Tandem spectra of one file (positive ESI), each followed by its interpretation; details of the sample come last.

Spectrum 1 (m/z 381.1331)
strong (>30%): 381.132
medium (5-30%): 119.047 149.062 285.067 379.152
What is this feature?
Composition C20H22NaO6+; not identified further. This ion alone may not settle the call. RT = 6.1 min

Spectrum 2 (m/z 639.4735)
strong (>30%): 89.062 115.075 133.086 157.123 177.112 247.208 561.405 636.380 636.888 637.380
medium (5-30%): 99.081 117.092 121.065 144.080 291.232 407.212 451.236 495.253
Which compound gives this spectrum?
Unknown. RT = 7.0 min

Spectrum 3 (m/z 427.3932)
strong (>30%): 324.328 [C21H42NO+]
medium (5-30%): 325.333
weak (<5%): 105.033 [C7H5O+] 215.023 407.058
Which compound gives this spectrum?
[M+H]+ of C25H50N2O3; a weak lead is carboxymethyl-dimethyl-[3-(octadecanoylamino)propyl]azanium, CCCCCCCCCCCCCCCCCC(=O)NCCC[N+](C)(C)CC(=O)[O-] or something close to it. (p = 0.68). RT = 7.1 min.
Chance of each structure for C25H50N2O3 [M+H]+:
  carboxymethyl-dimethyl-[3-(octadecanoylamino)propyl]azanium, CCCCCCCCCCCCCCCCCC(=O)NCCC[N+](C)(C)CC(=O)[O-]: 68%
  CC(C)CCCCCCCCCCCCCCC(=O)NCCC[N+](C)(C)CC(=O)[O-]: 6%
  none of these: 26%

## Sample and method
MS platform: maXis
Run type: blank
Method: C18 RP-UPLC maXis Impact positive mode
Tags: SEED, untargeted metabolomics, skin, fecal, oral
